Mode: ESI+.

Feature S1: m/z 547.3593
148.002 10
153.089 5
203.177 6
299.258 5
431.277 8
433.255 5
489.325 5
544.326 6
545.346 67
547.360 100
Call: Ion formula probably C30H52NaO7+. tR 6.9 min.

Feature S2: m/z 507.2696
109.101 14 C8H13+
176.991 56 C3H7NaO5P+
195.002 84 C3H9NaO6P+
269.040 24
313.273 95 C19H37O3+
314.279 17
415.220 25 C19H37NaO6P+ (C3H8O3 lost)
489.266 16
505.316 16
507.272 100 C22H45NaO9P+ precursor
Call: Probably LPG 16:0, C22H45O9P, as [M+Na]+. tR 7.2 min.

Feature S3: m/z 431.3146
147.117 29 C11H15+
157.101 27 C12H13+
159.117 17 C12H15+
175.108 16
253.194 61 C19H25+
254.197 20
255.210 70 C19H27+
271.206 100 C19H27O+
272.207 30
273.221 55 C19H29O+
Call: Likely formula C27H42O4 ([M+H]+, ion C27H43O4+). Likely class: Steroids and steroid derivatives. tR 7.3 min.
Ranked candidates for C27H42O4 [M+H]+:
  Isonarthogenin, CC1C2C(CC3C4CC=C5CC(O)CCC5(C)C4CCC32C)OC12CCC(CO)CO2: 5%
  CC1C2C(CC3C4CCC5CC(O)CCC5(C)C4C=CC32C)OC12CCC(C)(O)CO2: 5%
  CC(C=O)CCC1(O)OC2CC3C4CC=C5CC(O)CCC5(C)C4CCC3(C)C2C1C: 4%
  Nuatigenin, CC1C2C(CC3C4CC=C5CC(O)CCC5(C)C4CCC32C)OC12CCC(C)(CO)O2: 3%
  CC(CCC1OC2CC3C4CC=C5CC(O)CCC5(C)C4CCC3(C)C2C1C)C(=O)O: 3%
  not listed: 80%

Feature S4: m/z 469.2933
98.984 44 H4O4P+
105.081 5
135.117 7 C10H15+
155.010 100 C3H8O5P+
156.017 5
173.022 7
201.160 6
205.162 5
351.183 5
467.316 14
Call: A weak lead: LPG O-16:1, C22H45O8P, [M+H]+. tR 7.3 min.

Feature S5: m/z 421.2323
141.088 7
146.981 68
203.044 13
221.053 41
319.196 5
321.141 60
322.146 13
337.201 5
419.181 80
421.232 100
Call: Likely formula C18H39O7P ([M+Na]+, ion C18H39NaO7P+). tR 7.4 min.

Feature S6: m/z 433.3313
147.116 18 C11H15+
159.117 9 C12H15+
161.131 10
255.210 89 C19H27+
256.213 17
273.221 100 C19H29O+
274.225 29
415.321 27 C27H43O3+ (H2O lost)
416.322 9
433.335 8 C27H45O4+ precursor
Call: Tentatively Barbourgenin, CC1C2C(CC3C4CCC5CC(O)CCC5(C)C4CCC32C)OC12CCC(CO)CO2 or a related isomer (C27H44O4, [M+H]+). tR 7.5 min.

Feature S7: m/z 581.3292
171.103 5
211.093 12 C9H16NaO4+
227.128 7 C12H19O4+
301.141 7
371.246 8
393.225 31
437.214 11 C21H34NaO8+
438.220 6 C21H35NaO8+•
579.315 22
581.330 100 C29H50NaO10+ precursor
Call: Ion formula probably C29H50NaO10+. tR 7.6 min.

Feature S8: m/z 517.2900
176.991 51 C3H7NaO5P+
195.002 18 C3H9NaO6P+
227.126 10 C12H19O4+
251.029 47 C6H13NaO7P+
425.240 18 C21H39NaO5P+ (C3H8O3 lost)
426.245 9
443.251 7 C21H41NaO6P+ (C3H6O2 lost)
515.321 74
515.365 38
517.290 100 C24H47NaO8P+ precursor
Call: Ion formula probably C24H47NaO8P+. Likely class: Glycerophospholipids. tR 7.6 min.

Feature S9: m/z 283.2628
81.071 60
83.086 74 C6H11+
93.070 90 C7H9+
95.086 75 C7H11+
97.065 58 C6H9O+
97.101 59 C7H13+
107.086 97 C8H11+
121.101 94 C9H13+
135.117 100 C10H15+
149.132 71 C11H17+
Call: Likely formula C18H34O2 ([M+H]+, ion C18H35O2+). Likely class: Fatty Acyls. tR 7.7 min.

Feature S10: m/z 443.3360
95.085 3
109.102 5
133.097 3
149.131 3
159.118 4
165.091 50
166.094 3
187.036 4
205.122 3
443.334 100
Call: Small ions: 95.085 C7H11+. No confident formula. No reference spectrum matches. tR 7.9 min.

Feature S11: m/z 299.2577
71.086 51 C5H11+
81.071 100 C6H9+
83.087 29
95.086 86 C7H11+
107.085 29 C8H11+
109.101 52 C8H13+
123.117 77 C9H15+
133.100 28
141.127 90 C9H17O+
169.157 22
Call: Tentatively 10-Oxooctadecanoic acid, CCCCCCCCC(=O)CCCCCCCCC(=O)O (C18H34O3, [M+H]+). Likely class: Fatty Acyls. tR 7.9 min.
Ranked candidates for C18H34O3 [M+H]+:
  10-Oxooctadecanoic acid, CCCCCCCCC(=O)CCCCCCCCC(=O)O: 65%
  not listed: 35%

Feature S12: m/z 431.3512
151.075 100 C9H11O2+
152.078 12
165.090 4 C10H13O2+
177.092 6 C11H13O2+
191.106 6 C12H15O2+
205.124 3
217.122 4
221.116 4 C13H17O3+
311.294 73 C20H39O2+
312.298 18
Call: Ion formula C28H47O3+; adduct and structure open. Likely class: Prenol lipids. This scan alone may not settle the call. tR 8.1 min.

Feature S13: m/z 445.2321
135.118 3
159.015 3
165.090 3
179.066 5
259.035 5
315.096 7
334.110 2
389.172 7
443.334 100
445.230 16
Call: Ion formula C20H39NaO7P+; adduct and structure open. This ion alone may not settle the call. Much of the strong signal is not assigned to this ion. tR 8.1 min.

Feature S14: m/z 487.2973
263.046 45 C13H12O4P+
264.051 5
319.109 76 C17H20O4P+
320.112 16
375.172 100 C21H28O4P+
376.175 24
377.174 3
431.233 14 C25H36O4P+ (C4H8 lost)
432.234 3
485.321 4
Call: Tentatively CC(C)(C)c1cc2c(c(C(C)(C)C)c1)OP(=O)(O)Oc1c(cc(C(C)(C)C)cc1C(C)(C)C)C2 (C29H43O4P, [M+H]+). Likely class: Organic phosphoric acids and derivatives. tR 8.2 min.
Ranked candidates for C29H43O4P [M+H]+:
  CC(C)(C)c1cc2c(c(C(C)(C)C)c1)OP(=O)(O)Oc1c(cc(C(C)(C)C)cc1C(C)(C)C)C2: 53%
  CC(C)(C)c1ccc2c(C(C)(C)C)c1Cc1c(C(C)(C)C)ccc(c1C(C)(C)C)OP(=O)(O)O2: 4%
  COP1(=O)Oc2c(cc(C(C)(C)C)cc2C(C)(C)C)-c2cc(C(C)(C)C)cc(C(C)(C)C)c2O1: 4%
  CC(C)(C)c1cc2c(c(C(C)(C)C)c1)Cc1c(cc(C(C)(C)C)cc1C(C)(C)C)OP(=O)(O)O2: 4%
  not listed: 35%

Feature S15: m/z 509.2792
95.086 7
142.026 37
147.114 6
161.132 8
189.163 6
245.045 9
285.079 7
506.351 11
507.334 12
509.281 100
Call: Ion formula probably C29H43NaO4P+. This ion alone may not settle the call. tR 8.3 min.

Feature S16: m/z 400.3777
121.099 5
311.293 100 C20H39O2+ (C4H11NO lost)
312.294 17
313.299 6
400.379 12 C24H50NO3+ precursor
Call: Tentatively 2-hydroxyethyl-dimethyl-(2-octadecanoyloxyethyl)azanium, CCCCCCCCCCCCCCCCCC(=O)OCC[N+](C)(C)CCO or a related isomer (C24H50NO3, [M]+). tR 8.4 min.
Ranked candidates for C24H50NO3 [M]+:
  2-hydroxyethyl-dimethyl-(2-octadecanoyloxyethyl)azanium, CCCCCCCCCCCCCCCCCC(=O)OCC[N+](C)(C)CCO: 59%
  not listed: 41%

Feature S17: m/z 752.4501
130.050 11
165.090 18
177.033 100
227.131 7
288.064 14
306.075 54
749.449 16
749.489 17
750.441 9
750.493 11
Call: Small ions: 130.050 C5H8NO3+. Candidate ion formulas, none certain: C40H67NO10P+, score 0.40; C47H62NO7+, score 0.25. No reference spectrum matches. tR 8.5 min.

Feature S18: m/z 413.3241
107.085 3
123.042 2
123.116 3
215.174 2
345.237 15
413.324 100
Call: Small ions: 123.116 C9H15+, 107.085 C8H11+. No confident formula. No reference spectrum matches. tR 8.6 min.

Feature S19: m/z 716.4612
89.060 1 C4H9O2+
133.085 2 C6H13O3+
166.091 1
177.109 1
716.460 100 C34H70NO12S+ precursor
Call: [M+NH4]+ of C34H66O12S; probably CCCCCCCCC=CCCCCCCCCOCCOCCOCCOCCOCCOCCOCCOC(=O)CS(=O)(=O)O or a near isomer. This scan alone may not settle the call. tR 8.8 min.
Ranked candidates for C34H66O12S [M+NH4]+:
  CCCCCCCCC=CCCCCCCCCOCCOCCOCCOCCOCCOCCOCCOC(=O)CS(=O)(=O)O: 71%
  not listed: 29%

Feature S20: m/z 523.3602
140.070 3
209.081 3 C11H13O4+
211.094 20 C9H16NaO4+
212.096 2
267.120 5 C12H20NaO5+
313.275 10 C19H37O3+
314.277 2
503.332 2
521.347 24
523.360 100 C28H52NaO7+ precursor
Call: Ion formula probably C28H52NaO7+. This scan alone may not settle the call. tR 9.1 min.

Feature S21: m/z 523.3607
209.079 3 C9H14NaO4+
211.093 22 C9H16NaO4+
239.237 2 C16H31O+
245.136 2 C10H22NaO5+
265.101 1
267.120 7 C12H20NaO5+
313.273 7 C19H37O3+
314.278 2
521.345 25
523.359 100 C28H52NaO7+ precursor
Call: Ion formula C28H52NaO7+; adduct and structure open. tR 9.1 min.

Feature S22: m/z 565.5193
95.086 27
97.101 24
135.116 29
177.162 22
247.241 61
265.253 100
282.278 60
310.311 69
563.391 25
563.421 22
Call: Ion formula probably C36H69O4+. tR 9.2 min.

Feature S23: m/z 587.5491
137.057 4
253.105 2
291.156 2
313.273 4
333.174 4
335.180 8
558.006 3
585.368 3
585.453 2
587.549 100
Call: Ion formula C36H72N2NaO2+; adduct and structure open. This ion alone may not settle the call. tR 9.3 min.

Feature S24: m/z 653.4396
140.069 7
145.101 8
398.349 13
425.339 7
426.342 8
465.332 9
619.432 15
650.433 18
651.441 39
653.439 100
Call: Small ions: 145.101 C11H13+. No confident formula. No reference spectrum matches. tR 9.3 min.

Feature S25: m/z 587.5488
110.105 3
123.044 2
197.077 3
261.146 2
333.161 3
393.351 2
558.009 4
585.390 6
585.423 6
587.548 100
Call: Ion formula probably C36H72N2NaO2+. This ion alone may not settle the call. tR 9.3 min.

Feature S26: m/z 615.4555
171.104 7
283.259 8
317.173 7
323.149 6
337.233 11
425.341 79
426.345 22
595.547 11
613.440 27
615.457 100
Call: Ion formula probably C36H64NaO6+. This scan alone may not settle the call. tR 9.4 min.

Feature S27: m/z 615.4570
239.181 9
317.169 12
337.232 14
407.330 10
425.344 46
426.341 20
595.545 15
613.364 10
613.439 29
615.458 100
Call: Ion formula probably C36H64NaO6+. This scan alone may not settle the call. tR 9.4 min.

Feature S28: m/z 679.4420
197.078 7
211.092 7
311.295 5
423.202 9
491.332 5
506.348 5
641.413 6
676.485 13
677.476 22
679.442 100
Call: Ion formula C36H64NaO10+; adduct and structure open. This scan alone may not settle the call. tR 9.5 min.

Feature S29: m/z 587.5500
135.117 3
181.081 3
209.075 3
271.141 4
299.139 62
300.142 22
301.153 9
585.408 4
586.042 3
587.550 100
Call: Ion formula probably C36H72N2NaO2+. This ion alone may not settle the call. tR 9.5 min.

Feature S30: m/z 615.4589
269.191 5
337.234 19 C18H34NaO4+
339.251 6
387.245 6
409.345 9 C27H46NaO+
425.340 10 C27H46NaO2+
427.354 5
599.466 5
613.441 12
615.456 100 C36H64NaO6+ precursor
Call: Ion formula probably C36H64NaO6+. tR 9.5 min.

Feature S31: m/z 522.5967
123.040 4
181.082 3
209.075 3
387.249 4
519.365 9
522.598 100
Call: Ion formula probably C36H76N+. tR 9.5 min.

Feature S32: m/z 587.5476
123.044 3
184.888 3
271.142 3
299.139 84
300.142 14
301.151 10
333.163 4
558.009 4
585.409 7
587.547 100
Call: Ion formula probably C36H72N2NaO2+. This ion alone may not settle the call. tR 9.5 min.

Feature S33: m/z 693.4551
211.093 9 C9H16NaO4+
227.127 3 C12H19O4+
437.214 8 C21H34NaO8+
438.218 3
483.370 2
505.350 16
506.354 5
690.468 3
691.457 8
693.455 100 C37H66NaO10+ precursor
Call: Ion formula probably C37H66NaO10+. tR 9.6 min.

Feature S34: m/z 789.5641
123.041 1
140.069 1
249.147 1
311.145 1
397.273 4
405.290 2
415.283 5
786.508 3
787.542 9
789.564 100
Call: Ion formula probably C48H78NaO7+. tR 9.6 min.

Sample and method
Species: Homo sapiens
MS platform: maXis
Preparation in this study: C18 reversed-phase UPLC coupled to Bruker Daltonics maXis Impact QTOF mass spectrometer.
Study design: Human fecal samples analysed by untargeted LC-MS metabolomics.
Method: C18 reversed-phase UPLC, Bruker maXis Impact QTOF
Material: feces
Data set: ONR - Human- QTOF
Accession: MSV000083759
